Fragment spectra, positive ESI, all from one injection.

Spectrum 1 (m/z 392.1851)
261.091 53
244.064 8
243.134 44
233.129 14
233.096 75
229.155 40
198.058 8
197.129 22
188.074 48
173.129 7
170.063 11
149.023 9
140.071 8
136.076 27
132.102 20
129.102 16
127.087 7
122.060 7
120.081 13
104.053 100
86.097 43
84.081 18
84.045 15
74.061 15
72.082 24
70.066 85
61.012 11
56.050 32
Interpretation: Tentatively Met-Glu-Leu, CSCCC(N)C(=O)NC(CCC(=O)O)C(=O)NC(CC(C)C)C(=O)O or a related isomer (C16H29N3O6S, [M+H]+). Retention 2.6 min.
Peak formulas, by exact mass: 261.091 C10H17N2O4S+ (C6H13NO2 lost); 244.064 C10H14NO4S+ (C6H16N2O2 lost); 243.134 C11H19N2O4+ (C5H11NO2S lost); 233.129 C13H17N2O2+ (C3H13NO4S lost); 233.096 C9H17N2O3S+ (C7H13NO3 lost); 229.155 C11H21N2O3+ (C5H9NO3S lost); 197.129 C10H17N2O2+ (C6H13NO4S lost); 188.074 C8H14NO2S+; 173.129 C8H17N2O2+; 170.063 C8H12NOS+; 149.023 C8H5O3+; 140.071 C7H10NO2+; 136.076 C8H10NO+; 132.102 C6H14NO2+; 129.102 C6H13N2O+; 127.087 C6H11N2O+; 122.060 C7H8NO+; 120.081 C8H10N+; 104.053 C4H10NS+; 86.097 C5H12N+; 84.081 C5H10N+; 84.045 C4H6NO+; 74.061 C3H8NO+; 72.082 C4H10N+; 70.066 C4H8N+; 61.012 C2H5S+; 56.050 C3H6N+
Chance of each structure for C16H29N3O6S [M+H]+: Met-Glu-Leu, CSCCC(N)C(=O)NC(CCC(=O)O)C(=O)NC(CC(C)C)C(=O)O (0.08); Met-Glu-Ile, CCC(C)C(NC(=O)C(CCC(=O)O)NC(=O)C(N)CCSC)C(=O)O (0.06); something else (0.86)

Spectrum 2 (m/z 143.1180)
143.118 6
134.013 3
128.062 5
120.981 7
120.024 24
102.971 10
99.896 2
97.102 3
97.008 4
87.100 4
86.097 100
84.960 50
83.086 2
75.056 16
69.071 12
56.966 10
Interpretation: Ion C7H15N2O+, likely [M+H]+ of C7H14N2O; structure open. This scan alone may not settle the call. Retention 2.6 min.
Peak formulas, by exact mass: 143.118 precursor; 86.097 C5H12N+ (C2H3NO lost); 75.056 C2H7N2O+ (C5H8 lost); 69.071 C5H9+ (C2H6N2O lost)

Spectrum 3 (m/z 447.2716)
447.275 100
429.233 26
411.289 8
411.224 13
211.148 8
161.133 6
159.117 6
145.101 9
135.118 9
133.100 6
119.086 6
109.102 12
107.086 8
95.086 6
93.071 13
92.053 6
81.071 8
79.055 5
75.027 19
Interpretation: Ion formula probably C24H40NaO6+. This scan alone may not settle the call. Retention 4.6 min.
Peak formulas, by exact mass: 447.275 precursor; 211.148 C16H19+; 161.133 C12H17+; 159.117 C12H15+; 145.101 C11H13+; 135.118 C10H15+; 119.086 C9H11+; 109.102 C8H13+; 107.086 C8H11+; 95.086 C7H11+; 93.071 C7H9+; 81.071 C6H9+; 79.055 C6H7+

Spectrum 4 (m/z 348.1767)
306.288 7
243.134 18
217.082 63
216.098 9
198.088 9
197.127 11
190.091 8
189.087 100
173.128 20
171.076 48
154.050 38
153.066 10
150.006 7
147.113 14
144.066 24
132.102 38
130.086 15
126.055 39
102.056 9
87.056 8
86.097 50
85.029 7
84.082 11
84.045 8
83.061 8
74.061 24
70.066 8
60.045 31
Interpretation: Tentatively Ser-Glu-Ile, CCC(C)C(NC(=O)C(CCC(=O)O)NC(=O)C(N)CO)C(=O)O or a related isomer (C14H25N3O7, [M+H]+). Retention 0.8 min.
Peak formulas, by exact mass: 243.134 C11H19N2O4+ (C3H7NO3 lost); 217.082 C8H13N2O5+ (C6H13NO2 lost); 216.098 C8H14N3O4+ (C6H12O3 lost); 198.088 C8H12N3O3+ (C6H14O4 lost); 189.087 C7H13N2O4+ (C7H13NO3 lost); 173.128 C8H17N2O2+ (C6H9NO5 lost); 171.076 C7H11N2O3+ (C7H15NO4 lost); 154.050 C7H8NO3+ (C7H18N2O4 lost); 153.066 C7H9N2O2+ (C7H17NO5 lost); 147.113 C6H15N2O2+; 144.066 C6H10NO3+; 132.102 C6H14NO2+; 130.086 C6H12NO2+; 126.055 C6H8NO2+; 102.056 C4H8NO2+; 87.056 C3H7N2O+; 86.097 C5H12N+; 85.029 C4H5O2+; 84.082 C5H10N+; 84.045 C4H6NO+; 83.061 C4H7N2+; 74.061 C3H8NO+; 70.066 C4H8N+; 60.045 C2H6NO+
Chance of each structure for C14H25N3O7 [M+H]+: Ser-Glu-Leu, CC(C)CC(NC(=O)C(CCC(=O)O)NC(=O)C(N)CO)C(=O)O (0.24); Ser-Glu-Ile, CCC(C)C(NC(=O)C(CCC(=O)O)NC(=O)C(N)CO)C(=O)O (0.07); something else (0.69)

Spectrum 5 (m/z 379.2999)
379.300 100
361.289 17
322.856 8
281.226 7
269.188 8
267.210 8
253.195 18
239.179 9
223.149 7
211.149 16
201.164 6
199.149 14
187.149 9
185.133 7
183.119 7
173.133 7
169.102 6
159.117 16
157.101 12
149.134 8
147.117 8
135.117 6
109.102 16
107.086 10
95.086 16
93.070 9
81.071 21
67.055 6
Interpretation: Ion formula probably C27H39O+. Retention 5.4 min.
Peak formulas, by exact mass: 379.300 precursor; 361.289 C27H37+ (H2O lost); 281.226 C21H29+ (C6H10O lost); 253.195 C19H25+ (C8H14O lost); 239.179 C18H23+ (C9H16O lost); 223.149 C17H19+ (C10H20O lost); 211.149 C16H19+ (C11H20O lost); 201.164 C15H21+ (C12H18O lost); 199.149 C15H19+ (C12H20O lost); 187.149 C14H19+ (C13H20O lost); 185.133 C14H17+ (C13H22O lost); 173.133 C13H17+; 169.102 C13H13+; 159.117 C12H15+; 157.101 C12H13+; 149.134 C11H17+; 147.117 C11H15+; 135.117 C10H15+; 109.102 C8H13+; 107.086 C8H11+; 95.086 C7H11+; 93.070 C7H9+; 81.071 C6H9+; 67.055 C5H7+

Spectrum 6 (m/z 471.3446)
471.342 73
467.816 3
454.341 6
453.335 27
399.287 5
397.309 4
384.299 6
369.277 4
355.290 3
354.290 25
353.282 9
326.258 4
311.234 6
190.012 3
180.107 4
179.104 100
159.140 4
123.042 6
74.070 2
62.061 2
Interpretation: Ranked ion formulas (unconfirmed): C28H48NaO4+ (score 0.20, explains 68%). Mass differences fit H2O to 453.335. Retention 7.7 min.

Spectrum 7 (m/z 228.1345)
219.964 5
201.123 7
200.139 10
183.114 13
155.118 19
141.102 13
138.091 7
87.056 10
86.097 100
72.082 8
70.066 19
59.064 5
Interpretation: Ion formula probably C10H18N3O3+. Another ion of the same compound would help confirm this. Retention 2.0 min.
Peak formulas, by exact mass: 201.123 C9H17N2O3+ (HCN lost); 183.114 C9H15N2O2+ (CH3NO lost); 155.118 C8H15N2O+ (C2H3NO2 lost); 141.102 C7H13N2O+ (C3H5NO2 lost); 138.091 C8H12NO+ (C2H6N2O2 lost); 87.056 C3H7N2O+ (C7H11NO2 lost); 86.097 C5H12N+ (C5H6N2O3 lost); 72.082 C4H10N+ (C6H8N2O3 lost); 70.066 C4H8N+ (C6H10N2O3 lost)

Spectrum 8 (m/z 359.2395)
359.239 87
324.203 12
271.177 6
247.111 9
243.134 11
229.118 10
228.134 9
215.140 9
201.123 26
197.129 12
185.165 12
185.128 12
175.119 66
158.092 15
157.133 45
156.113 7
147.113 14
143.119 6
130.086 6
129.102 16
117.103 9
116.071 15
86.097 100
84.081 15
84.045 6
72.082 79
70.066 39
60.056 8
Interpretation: Ion C15H31N6O4+, likely [M+H]+ of C15H30N6O4; structure open. Retention 2.3 min.
Peak formulas, by exact mass: 359.239 precursor; 271.177 C12H23N4O3+ (C3H8N2O lost); 243.134 C11H19N2O4+ (C4H12N4 lost); 229.118 C8H15N5O3+•; 228.134 C10H18N3O3+ (C5H13N3O lost); 215.140 C10H19N2O3+ (C5H12N4O lost); 201.123 C9H17N2O3+ (C6H14N4O lost); 197.129 C10H17N2O2+ (C5H14N4O2 lost); 185.165 C10H21N2O+ (C5H10N4O3 lost); 185.128 C9H17N2O2+ (C6H14N4O2 lost); 175.119 C6H15N4O2+ (C9H16N2O2 lost); 158.092 C6H12N3O2+; 157.133 C8H17N2O+; 156.113 C7H14N3O+; 147.113 C6H15N2O2+; 143.119 C7H15N2O+; 130.086 C6H12NO2+; 129.102 C6H13N2O+; 117.103 C5H13N2O+; 116.071 C5H10NO2+; 86.097 C5H12N+; 84.081 C5H10N+; 84.045 C4H6NO+; 72.082 C4H10N+; 70.066 C4H8N+

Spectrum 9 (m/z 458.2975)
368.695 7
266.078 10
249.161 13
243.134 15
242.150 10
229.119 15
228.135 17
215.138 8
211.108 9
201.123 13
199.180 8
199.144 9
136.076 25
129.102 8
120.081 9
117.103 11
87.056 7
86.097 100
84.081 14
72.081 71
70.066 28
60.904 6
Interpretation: Ion C21H40N5O6+, likely [M+H]+ of C21H39N5O6; structure open. Retention 2.7 min.
Peak formulas, by exact mass: 249.161 C14H21N2O2+; 243.134 C11H19N2O4+; 242.150 C11H20N3O3+; 229.119 C10H17N2O4+; 228.135 C10H18N3O3+; 211.108 C10H15N2O3+; 201.123 C9H17N2O3+; 199.180 C11H23N2O+; 199.144 C10H19N2O2+; 136.076 C8H10NO+; 120.081 C8H10N+; 117.103 C5H13N2O+; 87.056 C3H7N2O+; 86.097 C5H12N+; 84.081 C5H10N+; 72.081 C4H10N+; 70.066 C4H8N+

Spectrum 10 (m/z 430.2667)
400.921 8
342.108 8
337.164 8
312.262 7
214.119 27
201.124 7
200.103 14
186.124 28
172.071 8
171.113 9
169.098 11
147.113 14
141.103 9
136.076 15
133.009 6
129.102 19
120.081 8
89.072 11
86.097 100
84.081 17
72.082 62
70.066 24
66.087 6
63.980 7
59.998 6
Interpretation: Fragments with one fitting formula: 171.113 C8H15N2O2+, 169.098 C8H13N2O2+, 147.113 C6H15N2O2+, 141.103 C7H13N2O+, 136.076 C8H10NO+, 129.102 C6H13N2O+, 120.081 C8H10N+, 86.097 C5H12N+, 84.081 C5H10N+. Often a marker: 86.097 (leucine or isoleucine immonium), 84.081 (lysine or pipecolate immonium); isomers are possible. Retention 2.2 min.

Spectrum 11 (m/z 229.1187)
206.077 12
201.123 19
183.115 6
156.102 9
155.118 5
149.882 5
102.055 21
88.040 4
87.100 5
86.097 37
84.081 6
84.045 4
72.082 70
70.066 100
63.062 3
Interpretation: Ion formula probably C10H17N2O4+. Likely class: Carboxylic acids and derivatives. Retention 2.4 min.
Peak formulas, by exact mass: 201.123 C9H17N2O3+ (CO lost); 156.102 C8H14NO2+ (C2H3NO2 lost); 155.118 C8H15N2O+ (C2H2O3 lost); 102.055 C4H8NO2+ (C6H9NO2 lost); 86.097 C5H12N+ (C5H5NO4 lost); 84.081 C5H10N+ (C5H7NO4 lost); 84.045 C4H6NO+ (C6H11NO3 lost); 72.082 C4H10N+ (C6H7NO4 lost); 70.066 C4H8N+ (C6H9NO4 lost)

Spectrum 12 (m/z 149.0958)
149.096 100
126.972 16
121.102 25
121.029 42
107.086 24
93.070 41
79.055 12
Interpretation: The ion is C10H13O+. Retention 6.1 min.
Peak formulas, by exact mass: 149.096 precursor; 121.102 C9H13+ (CO lost); 107.086 C8H11+ (C2H2O lost); 93.070 C7H9+ (C3H4O lost); 79.055 C6H7+ (C4H6O lost)
Chance of each structure for C10H14O2 [M+H-H2O]+: Perillic acid, C=C(C)C1CC=C(C(=O)O)CC1 (0.31); something else (0.69)

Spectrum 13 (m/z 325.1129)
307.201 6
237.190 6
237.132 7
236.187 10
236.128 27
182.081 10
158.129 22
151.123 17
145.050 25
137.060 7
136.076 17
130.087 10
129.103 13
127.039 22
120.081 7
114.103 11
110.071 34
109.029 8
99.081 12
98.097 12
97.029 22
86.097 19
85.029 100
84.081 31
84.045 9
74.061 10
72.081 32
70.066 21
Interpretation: Mass differences fit C6H12O6 to 145.050. Fragments with one fitting formula: 158.129 C7H16N3O+, 145.050 C6H9O4+, 137.060 C8H9O2+, 136.076 C8H10NO+, 130.087 C6H12NO2+, 129.103 C6H13N2O+, 127.039 C6H7O3+, 120.081 C8H10N+, 114.103 C5H12N3+, 110.071 C5H8N3+, 109.029 C6H5O2+, 99.081 C6H11O+, 98.097 C6H12N+, 97.029 C5H5O2+, 86.097 C5H12N+, 85.029 C4H5O2+, 84.081 C5H10N+. Often a marker: 136.076 (tyrosine immonium), 110.071 (histidine immonium), 86.097 (leucine or isoleucine immonium); isomers are possible. Retention 0.5 min.

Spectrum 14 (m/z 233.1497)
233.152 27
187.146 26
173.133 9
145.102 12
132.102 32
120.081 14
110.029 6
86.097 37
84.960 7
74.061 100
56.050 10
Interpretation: Ion C10H21N2O4+, likely [M+H]+ of C10H20N2O4; structure open. Likely class: Carboxylic acids and derivatives. Retention 2.8 min.
Peak formulas, by exact mass: 233.152 precursor; 132.102 C6H14NO2+ (C4H7NO2 lost); 120.081 C8H10N+ (C2H11NO4 lost); 86.097 C5H12N+ (C5H9NO4 lost); 74.061 C3H8NO+ (C7H13NO3 lost); 56.050 C3H6N+ (C7H15NO4 lost)
Chance of each structure for C10H20N2O4 [M+H]+: Threonylleucine, CC(C)CC(NC(=O)C(N)C(C)O)C(=O)O (0.30); Thr-Ile, CCC(C)C(NC(=O)C(N)C(C)O)C(=O)O (0.10); something else (0.60)

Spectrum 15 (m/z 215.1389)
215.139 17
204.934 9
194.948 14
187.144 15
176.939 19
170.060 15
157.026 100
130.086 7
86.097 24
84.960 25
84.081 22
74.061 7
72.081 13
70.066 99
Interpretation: Ion C10H19N2O3+, likely [M+H]+ of C10H18N2O3; structure open. Retention 1.9 min.

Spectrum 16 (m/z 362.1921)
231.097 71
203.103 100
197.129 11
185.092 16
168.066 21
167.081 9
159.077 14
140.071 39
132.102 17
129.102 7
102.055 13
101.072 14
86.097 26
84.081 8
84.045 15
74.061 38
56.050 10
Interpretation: Tentatively Thr-Glu-Ile, CCC(C)C(NC(=O)C(CCC(=O)O)NC(=O)C(N)C(C)O)C(=O)O or a related isomer (C15H27N3O7, [M+H]+). Likely class: Polypeptides. Retention 1.1 min.
Peak formulas, by exact mass: 231.097 C9H15N2O5+ (C6H13NO2 lost); 203.103 C8H15N2O4+ (C7H13NO3 lost); 197.129 C10H17N2O2+ (C5H11NO5 lost); 185.092 C8H13N2O3+ (C7H15NO4 lost); 168.066 C8H10NO3+ (C7H18N2O4 lost); 167.081 C8H11N2O2+ (C7H17NO5 lost); 159.077 C6H11N2O3+; 140.071 C7H10NO2+; 132.102 C6H14NO2+; 129.102 C6H13N2O+; 102.055 C4H8NO2+; 101.072 C4H9N2O+; 86.097 C5H12N+; 84.081 C5H10N+; 84.045 C4H6NO+; 74.061 C3H8NO+; 56.050 C3H6N+
Chance of each structure for C15H27N3O7 [M+H]+: Thr-Glu-Leu, CC(C)CC(NC(=O)C(CCC(=O)O)NC(=O)C(N)C(C)O)C(=O)O (0.25); Thr-Glu-Ile, CCC(C)C(NC(=O)C(CCC(=O)O)NC(=O)C(N)C(C)O)C(=O)O (0.09); something else (0.66)

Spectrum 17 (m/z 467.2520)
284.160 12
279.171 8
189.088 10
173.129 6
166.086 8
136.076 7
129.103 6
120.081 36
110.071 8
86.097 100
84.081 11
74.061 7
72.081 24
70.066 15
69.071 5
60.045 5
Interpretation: Ion formula probably C22H35N4O7+. Retention 3.0 min.
Peak formulas, by exact mass: 279.171 C15H23N2O3+ (C7H12N2O4 lost); 189.088 C7H13N2O4+; 173.129 C8H17N2O2+; 136.076 C8H10NO+; 129.103 C6H13N2O+; 120.081 C8H10N+; 110.071 C5H8N3+; 86.097 C5H12N+; 84.081 C5H10N+; 74.061 C3H8NO+; 72.081 C4H10N+; 70.066 C4H8N+; 69.071 C5H9+; 60.045 C2H6NO+

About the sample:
Source: Rattus norvegicus
Instrument: Q Exactive
Preparation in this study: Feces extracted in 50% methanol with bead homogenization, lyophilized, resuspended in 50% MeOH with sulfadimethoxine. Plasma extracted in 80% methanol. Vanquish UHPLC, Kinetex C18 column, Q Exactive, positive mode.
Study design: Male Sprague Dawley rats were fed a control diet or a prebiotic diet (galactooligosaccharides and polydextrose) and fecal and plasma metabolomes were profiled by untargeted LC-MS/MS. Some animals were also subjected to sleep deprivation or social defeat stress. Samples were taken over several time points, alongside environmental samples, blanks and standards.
Strain: Sprague Dawley
Treatment: prebiotic diet (GOS and polydextrose)
Extract: methanol-water methanol-water (1:1)
Time: time point 4
Sleep: sleep deprivation
Method: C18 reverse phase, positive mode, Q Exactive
Material: feces
Latitude and longitude as deposited: 42.06 N, 87.67 W
Study: ONR Primary - Stool and Plasma
